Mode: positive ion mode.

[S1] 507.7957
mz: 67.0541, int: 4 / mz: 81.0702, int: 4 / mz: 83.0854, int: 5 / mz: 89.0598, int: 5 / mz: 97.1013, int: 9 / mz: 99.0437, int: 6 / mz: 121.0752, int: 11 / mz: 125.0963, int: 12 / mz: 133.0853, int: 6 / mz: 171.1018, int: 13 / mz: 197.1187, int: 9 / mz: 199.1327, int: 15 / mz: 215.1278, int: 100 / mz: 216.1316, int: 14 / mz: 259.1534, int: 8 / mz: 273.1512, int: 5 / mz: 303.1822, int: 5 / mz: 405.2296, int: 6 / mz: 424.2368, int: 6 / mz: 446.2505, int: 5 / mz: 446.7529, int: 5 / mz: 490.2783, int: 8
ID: Low-mass fragments fit 171.1018 C9H15O3+, 125.0963 C8H13O+, 97.1013 C7H13+, 89.0598 C4H9O2+. It comes off at 797 s.

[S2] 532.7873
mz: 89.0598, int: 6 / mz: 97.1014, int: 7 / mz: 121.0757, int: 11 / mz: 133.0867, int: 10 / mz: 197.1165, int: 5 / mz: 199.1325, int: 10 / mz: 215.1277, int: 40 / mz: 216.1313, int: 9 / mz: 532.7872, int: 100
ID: Low-mass fragments fit 121.0757 C7H9N2+, 97.1014 C7H13+, 89.0598 C4H9O2+. It comes off at 797 s.

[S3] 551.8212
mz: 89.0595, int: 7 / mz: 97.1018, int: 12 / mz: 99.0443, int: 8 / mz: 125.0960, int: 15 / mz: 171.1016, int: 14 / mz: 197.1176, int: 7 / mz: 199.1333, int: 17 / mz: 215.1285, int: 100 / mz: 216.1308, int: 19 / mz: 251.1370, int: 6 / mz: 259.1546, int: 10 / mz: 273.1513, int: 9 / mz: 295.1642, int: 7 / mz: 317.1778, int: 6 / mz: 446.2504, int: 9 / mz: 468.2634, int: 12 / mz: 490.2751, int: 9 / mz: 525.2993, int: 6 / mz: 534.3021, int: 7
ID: Low-mass fragments fit 171.1016 C9H15O3+, 125.0960 C8H13O+, 99.0443 C5H7O2+, 97.1018 C7H13+, 89.0595 C4H9O2+. It comes off at 798 s.

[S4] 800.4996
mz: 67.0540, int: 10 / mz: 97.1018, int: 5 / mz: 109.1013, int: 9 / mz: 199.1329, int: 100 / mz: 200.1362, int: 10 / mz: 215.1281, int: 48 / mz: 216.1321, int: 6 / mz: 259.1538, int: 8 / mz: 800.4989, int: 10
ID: Low-mass fragments fit 109.1013 C8H13+, 97.1018 C7H13+, 67.0540 C5H7+. It comes off at 826 s.

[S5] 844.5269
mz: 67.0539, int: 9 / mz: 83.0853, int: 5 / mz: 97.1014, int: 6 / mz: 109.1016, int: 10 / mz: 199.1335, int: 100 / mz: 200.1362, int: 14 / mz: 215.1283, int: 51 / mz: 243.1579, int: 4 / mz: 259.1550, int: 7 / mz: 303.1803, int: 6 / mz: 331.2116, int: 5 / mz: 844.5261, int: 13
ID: Low-mass fragments fit 109.1016 C8H13+, 97.1014 C7H13+, 67.0539 C5H7+. It comes off at 826 s.

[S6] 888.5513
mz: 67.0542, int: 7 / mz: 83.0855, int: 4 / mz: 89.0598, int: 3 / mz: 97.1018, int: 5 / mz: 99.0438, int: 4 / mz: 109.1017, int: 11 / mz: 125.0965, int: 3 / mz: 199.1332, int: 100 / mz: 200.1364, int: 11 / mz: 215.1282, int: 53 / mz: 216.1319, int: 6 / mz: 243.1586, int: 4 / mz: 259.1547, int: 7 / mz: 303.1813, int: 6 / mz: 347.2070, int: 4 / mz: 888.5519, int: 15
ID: Low-mass fragments fit 109.1017 C8H13+, 97.1018 C7H13+, 67.0542 C5H7+. It comes off at 829 s.

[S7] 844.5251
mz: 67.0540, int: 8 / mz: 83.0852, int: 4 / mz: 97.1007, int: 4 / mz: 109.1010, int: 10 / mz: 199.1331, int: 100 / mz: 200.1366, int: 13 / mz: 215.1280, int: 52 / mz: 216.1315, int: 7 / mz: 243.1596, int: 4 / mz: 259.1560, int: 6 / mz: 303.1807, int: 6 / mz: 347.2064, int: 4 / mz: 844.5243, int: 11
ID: Low-mass fragments fit 109.1010 C8H13+, 67.0540 C5H7+. It comes off at 830 s.

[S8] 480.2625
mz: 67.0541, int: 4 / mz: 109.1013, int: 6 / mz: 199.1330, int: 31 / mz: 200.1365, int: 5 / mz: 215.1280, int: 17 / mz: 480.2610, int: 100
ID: Low-mass fragments fit 109.1013 C8H13+, 67.0541 C5H7+. Candidate ion formulas, none certain: C29H35N3NaO2+ 0.11. It comes off at 830 s.

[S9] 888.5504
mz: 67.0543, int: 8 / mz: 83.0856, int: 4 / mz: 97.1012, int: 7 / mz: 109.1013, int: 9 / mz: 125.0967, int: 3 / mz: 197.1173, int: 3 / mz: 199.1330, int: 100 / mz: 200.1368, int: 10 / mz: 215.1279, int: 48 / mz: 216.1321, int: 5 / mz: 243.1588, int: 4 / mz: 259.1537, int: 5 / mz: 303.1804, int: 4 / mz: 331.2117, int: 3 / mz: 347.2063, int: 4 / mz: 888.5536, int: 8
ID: Low-mass fragments fit 109.1013 C8H13+, 97.1012 C7H13+, 67.0543 C5H7+. It comes off at 831 s.

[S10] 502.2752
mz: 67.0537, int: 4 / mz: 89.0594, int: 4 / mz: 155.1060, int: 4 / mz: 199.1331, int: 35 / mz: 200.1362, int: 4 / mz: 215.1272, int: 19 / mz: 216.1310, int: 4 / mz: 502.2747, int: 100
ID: Low-mass fragments fit 89.0594 C4H9O2+, 67.0537 C5H7+. It comes off at 831 s.

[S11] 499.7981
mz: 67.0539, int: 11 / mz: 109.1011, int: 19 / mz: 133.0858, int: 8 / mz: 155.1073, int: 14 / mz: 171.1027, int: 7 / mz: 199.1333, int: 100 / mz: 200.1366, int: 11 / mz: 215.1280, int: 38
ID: Low-mass fragments fit 155.1073 C9H15O2+, 133.0858 C6H13O3+, 109.1011 C8H13+, 67.0539 C5H7+. It comes off at 832 s.

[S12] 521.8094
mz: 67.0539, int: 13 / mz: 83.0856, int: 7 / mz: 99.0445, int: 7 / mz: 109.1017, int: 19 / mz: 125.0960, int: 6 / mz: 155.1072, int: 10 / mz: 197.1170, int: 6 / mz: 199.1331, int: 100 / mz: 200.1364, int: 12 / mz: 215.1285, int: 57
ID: Low-mass fragments fit 155.1072 C9H15O2+, 125.0960 C8H13O+, 109.1017 C8H13+, 99.0445 C5H7O2+, 83.0856 C6H11+, 67.0539 C5H7+. It comes off at 835 s.

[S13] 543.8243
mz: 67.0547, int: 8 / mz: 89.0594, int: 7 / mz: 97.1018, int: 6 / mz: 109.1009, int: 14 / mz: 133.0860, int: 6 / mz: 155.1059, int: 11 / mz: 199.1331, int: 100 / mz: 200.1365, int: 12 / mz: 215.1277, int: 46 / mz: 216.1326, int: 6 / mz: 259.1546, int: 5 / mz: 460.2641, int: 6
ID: Low-mass fragments fit 133.0860 C6H13O3+, 109.1009 C8H13+, 97.1018 C7H13+, 89.0594 C4H9O2+, 67.0547 C5H7+. It comes off at 836 s.

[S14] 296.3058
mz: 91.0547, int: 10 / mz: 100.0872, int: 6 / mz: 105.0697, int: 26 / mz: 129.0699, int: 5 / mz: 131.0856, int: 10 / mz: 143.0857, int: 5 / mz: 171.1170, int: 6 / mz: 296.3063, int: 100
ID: Ion formula probably C18H38N3+. It comes off at 950 s.
Peak assignments: m/z 296.3063 C18H38N3+ precursor | m/z 131.0856 C10H11+ | m/z 105.0697 C8H9+ | m/z 100.0872 C4H10N3+ | m/z 91.0547 C7H7+

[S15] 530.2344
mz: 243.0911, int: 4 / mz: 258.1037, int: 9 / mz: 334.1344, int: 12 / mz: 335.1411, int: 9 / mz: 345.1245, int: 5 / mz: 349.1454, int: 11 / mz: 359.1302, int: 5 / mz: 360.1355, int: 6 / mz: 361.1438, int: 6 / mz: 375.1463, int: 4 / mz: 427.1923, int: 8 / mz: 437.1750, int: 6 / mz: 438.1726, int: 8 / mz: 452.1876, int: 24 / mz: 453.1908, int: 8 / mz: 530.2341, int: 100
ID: Ion formula C36H28N5+; adduct and structure open. Class: Diazanaphthalenes. It comes off at 954 s.
Peak assignments: m/z 530.2341 C36H28N5+ precursor | m/z 452.1876 C30H22N5+ (C6H6 lost) | m/z 438.1726 C29H20N5+ (C7H8 lost) | m/z 437.1750 C30H21N4+ (C6H7N lost) | m/z 427.1923 C29H23N4+ | m/z 361.1438 C24H17N4+ | m/z 359.1302 C24H15N4+ | m/z 349.1454 C23H17N4+ | m/z 335.1411 C23H17N3+• | m/z 334.1344 C23H16N3+ | m/z 258.1037 C17H12N3+ | m/z 243.0911 C17H11N2+
Ranked candidates for C36H28N5 [M]+: 2-N,3-N,7-N,5-tetraphenylphenazin-5-ium-2,3,7-triamine, c1ccc(Nc2ccc3nc4cc(Nc5ccccc5)c(Nc5ccccc5)cc4[n+](-c4ccccc4)c3c2)cc1, p=30% | something else, p=70%

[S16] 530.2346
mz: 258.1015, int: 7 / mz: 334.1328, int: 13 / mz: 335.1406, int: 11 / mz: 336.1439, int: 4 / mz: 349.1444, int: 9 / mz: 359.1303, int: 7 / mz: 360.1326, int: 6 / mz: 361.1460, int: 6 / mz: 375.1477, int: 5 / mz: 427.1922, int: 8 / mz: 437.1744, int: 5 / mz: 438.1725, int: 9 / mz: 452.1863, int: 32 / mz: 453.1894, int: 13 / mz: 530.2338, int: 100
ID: Ion formula C36H28N5+; adduct and structure open. Class: Diazanaphthalenes. It comes off at 957 s.
Peak assignments: m/z 530.2338 C36H28N5+ precursor | m/z 452.1863 C30H22N5+ (C6H6 lost) | m/z 438.1725 C29H20N5+ (C7H8 lost) | m/z 427.1922 C29H23N4+ | m/z 375.1477 C24H17N5+• | m/z 361.1460 C24H17N4+ | m/z 359.1303 C24H15N4+ | m/z 349.1444 C23H17N4+ | m/z 335.1406 C23H17N3+• | m/z 334.1328 C23H16N3+
Ranked candidates for C36H28N5 [M]+: 2-N,3-N,7-N,5-tetraphenylphenazin-5-ium-2,3,7-triamine, c1ccc(Nc2ccc3nc4cc(Nc5ccccc5)c(Nc5ccccc5)cc4[n+](-c4ccccc4)c3c2)cc1, p=30% | something else, p=70%

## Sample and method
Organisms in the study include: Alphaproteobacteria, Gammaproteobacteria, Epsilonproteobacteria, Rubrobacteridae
Instrument: maXis
Material: bacterial cells
Method: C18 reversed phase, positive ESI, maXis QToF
Extract: acetone extract of biomass
Study: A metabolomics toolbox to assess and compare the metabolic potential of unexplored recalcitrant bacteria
Tags: recalcitrant bacteria, marine bacteria, soil bacteria, novel bacteria species
